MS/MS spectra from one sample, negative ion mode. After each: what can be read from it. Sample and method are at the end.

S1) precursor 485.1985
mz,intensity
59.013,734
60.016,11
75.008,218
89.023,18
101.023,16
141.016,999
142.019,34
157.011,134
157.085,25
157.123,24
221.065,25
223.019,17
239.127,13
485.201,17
Low-mass fragments fit 75.008 C2H3O3-, 59.013 C2H3O2-.

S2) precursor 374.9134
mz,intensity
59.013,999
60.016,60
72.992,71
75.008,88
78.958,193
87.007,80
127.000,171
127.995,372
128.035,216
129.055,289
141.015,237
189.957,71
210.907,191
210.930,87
Low-mass fragments fit 129.055 C6H9O3-, 128.035 C5H6NO3-, 87.007 C3H3O3-, 75.008 C2H3O3-.

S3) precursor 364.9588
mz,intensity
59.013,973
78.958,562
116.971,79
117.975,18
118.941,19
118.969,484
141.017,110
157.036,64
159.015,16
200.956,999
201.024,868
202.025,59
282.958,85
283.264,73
Likely inorganic or metal-containing ion.

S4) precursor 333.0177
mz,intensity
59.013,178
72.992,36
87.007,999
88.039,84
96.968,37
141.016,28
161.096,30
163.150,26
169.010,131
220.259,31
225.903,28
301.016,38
Low-mass fragments fit 88.039 C3H6NO2-, 87.007 C3H3O3-.

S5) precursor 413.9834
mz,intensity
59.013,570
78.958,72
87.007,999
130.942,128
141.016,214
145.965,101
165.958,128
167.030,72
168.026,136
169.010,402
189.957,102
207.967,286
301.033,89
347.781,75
Ranked ion formulas (unconfirmed): C10H13N3O9PS2- (score 0.12, explains 82%).

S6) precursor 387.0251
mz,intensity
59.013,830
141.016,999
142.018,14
Probably not a sample metabolite as such: salt cluster ion, C10H15O10Na4-.

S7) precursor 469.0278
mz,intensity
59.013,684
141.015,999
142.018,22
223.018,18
Probably not a sample metabolite as such: salt cluster ion, C12H18O12Na5-.

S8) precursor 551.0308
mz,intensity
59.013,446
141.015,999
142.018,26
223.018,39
Probably not a sample metabolite as such: salt cluster ion, C14H21O14Na6-.

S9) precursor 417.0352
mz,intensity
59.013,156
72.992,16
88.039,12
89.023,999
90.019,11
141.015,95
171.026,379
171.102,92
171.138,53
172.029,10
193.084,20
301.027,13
Low-mass fragments fit 171.138 C10H19O2-, 89.023 C3H5O3-, 59.013 C2H3O2-. Commonly read as 89.023 (lactate), though other structures fit.

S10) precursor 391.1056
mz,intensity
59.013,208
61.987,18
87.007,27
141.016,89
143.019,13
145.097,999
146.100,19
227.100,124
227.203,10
Low-mass fragments fit 145.097 C6H13N2O2-, 59.013 C2H3O2-.

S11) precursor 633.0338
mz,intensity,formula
59.013,391,C2H3O2-
141.015,999,C4H6NaO4-
142.019,26,
223.018,58,
305.025,15,
[M-H+HCOONa]- of C15H24N2O17P2; probably Uridine diphosphate glucose, O=c1nc(O)ccn1C1OC(COP(=O)(O)OP(=O)(O)OC2OC(CO)C(O)C(O)C2O)C(O)C1O or a near isomer. Another ion of the same compound would help confirm this.

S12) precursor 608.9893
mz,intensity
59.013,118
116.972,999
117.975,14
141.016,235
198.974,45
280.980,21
Likely inorganic or metal-containing ion.

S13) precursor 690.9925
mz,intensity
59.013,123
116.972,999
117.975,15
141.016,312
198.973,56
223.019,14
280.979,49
Likely inorganic or metal-containing ion.

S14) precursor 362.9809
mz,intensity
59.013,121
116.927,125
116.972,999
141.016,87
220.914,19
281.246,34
Probably not a sample metabolite as such: salt cluster ion, C8H12O8ClNa4-.

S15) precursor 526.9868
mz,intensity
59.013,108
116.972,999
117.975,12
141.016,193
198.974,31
Likely inorganic or metal-containing ion.

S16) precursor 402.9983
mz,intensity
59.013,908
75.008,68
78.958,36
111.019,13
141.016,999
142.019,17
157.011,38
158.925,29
Probably not a sample metabolite as such: salt cluster ion, C8H15O12PNa3-.

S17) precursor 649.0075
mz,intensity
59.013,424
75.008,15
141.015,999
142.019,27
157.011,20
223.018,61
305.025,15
Probably not a sample metabolite as such: salt cluster ion, C14H24O18PNa6-.

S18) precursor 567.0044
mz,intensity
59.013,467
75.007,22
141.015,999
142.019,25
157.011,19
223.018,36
Probably not a sample metabolite as such: salt cluster ion, C12H21O16PNa5-.

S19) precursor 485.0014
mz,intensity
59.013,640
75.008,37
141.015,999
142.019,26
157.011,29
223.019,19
Probably not a sample metabolite as such: salt cluster ion, C12H18O12Na4K-.

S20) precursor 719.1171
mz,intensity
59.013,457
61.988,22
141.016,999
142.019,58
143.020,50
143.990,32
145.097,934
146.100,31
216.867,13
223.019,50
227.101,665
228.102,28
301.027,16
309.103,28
Low-mass fragments fit 145.097 C6H13N2O2-, 59.013 C2H3O2-.

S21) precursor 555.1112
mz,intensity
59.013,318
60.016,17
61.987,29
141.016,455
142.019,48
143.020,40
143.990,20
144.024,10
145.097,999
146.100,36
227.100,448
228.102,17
Low-mass fragments fit 145.097 C6H13N2O2-, 59.013 C2H3O2-.

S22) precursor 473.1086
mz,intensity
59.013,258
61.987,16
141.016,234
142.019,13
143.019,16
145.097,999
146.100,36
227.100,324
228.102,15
Low-mass fragments fit 145.097 C6H13N2O2-, 59.013 C2H3O2-. Ranked ion formulas (unconfirmed): C16H21N6O9S- (score 0.21, explains 96%).

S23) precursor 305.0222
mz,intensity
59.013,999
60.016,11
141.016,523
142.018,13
Probably not a sample metabolite as such: salt cluster ion, C8H12O8Na3-.

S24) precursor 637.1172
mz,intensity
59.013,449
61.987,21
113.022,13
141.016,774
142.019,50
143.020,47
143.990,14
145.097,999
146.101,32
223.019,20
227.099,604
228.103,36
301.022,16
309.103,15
Low-mass fragments fit 145.097 C6H13N2O2-, 59.013 C2H3O2-.

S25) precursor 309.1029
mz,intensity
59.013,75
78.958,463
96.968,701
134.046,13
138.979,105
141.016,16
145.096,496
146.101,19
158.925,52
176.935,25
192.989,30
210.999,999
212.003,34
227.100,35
Low-mass fragments fit 59.013 C2H3O2-.

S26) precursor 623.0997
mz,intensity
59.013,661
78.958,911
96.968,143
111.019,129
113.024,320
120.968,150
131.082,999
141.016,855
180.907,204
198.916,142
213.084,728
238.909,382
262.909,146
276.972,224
Low-mass fragments fit 131.082 C5H11N2O2-, 113.024 C5H5O3-, 111.019 C4H3N2O2-, 59.013 C2H3O2-. Commonly read as 113.024 (hexuronic acid or hexose fragment), though other structures fit.

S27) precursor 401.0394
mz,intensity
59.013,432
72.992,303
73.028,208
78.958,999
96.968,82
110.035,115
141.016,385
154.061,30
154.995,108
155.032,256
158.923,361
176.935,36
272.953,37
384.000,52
Low-mass fragments fit 110.035 C4H4N3O-, 72.992 C2HO3-, 59.013 C2H3O2-.

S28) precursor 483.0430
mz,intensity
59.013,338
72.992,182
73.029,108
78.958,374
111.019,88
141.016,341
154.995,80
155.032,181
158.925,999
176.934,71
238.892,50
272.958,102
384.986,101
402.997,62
Low-mass fragments fit 111.019 C4H3N2O2-, 73.029 C3H5O2-, 59.013 C2H3O2-.

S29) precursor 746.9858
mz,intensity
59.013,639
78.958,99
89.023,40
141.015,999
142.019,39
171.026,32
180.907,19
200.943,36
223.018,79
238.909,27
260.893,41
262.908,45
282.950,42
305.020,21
Probably not a sample metabolite as such: salt cluster ion, C16H27O20PNa6K-.

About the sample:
Species named by the depositors: Rattus norvegicus
Mass spectrometer: Thermo Q Exactive HF-X Orbitrap
Method: negative ion mode, reversed phase HSS T3
Sample: chromatography: Reversed phase; ACQUITY UPLC HSS T3 (100 x 2.1mm,1.8um); material: Rat H9C2 cell line
Data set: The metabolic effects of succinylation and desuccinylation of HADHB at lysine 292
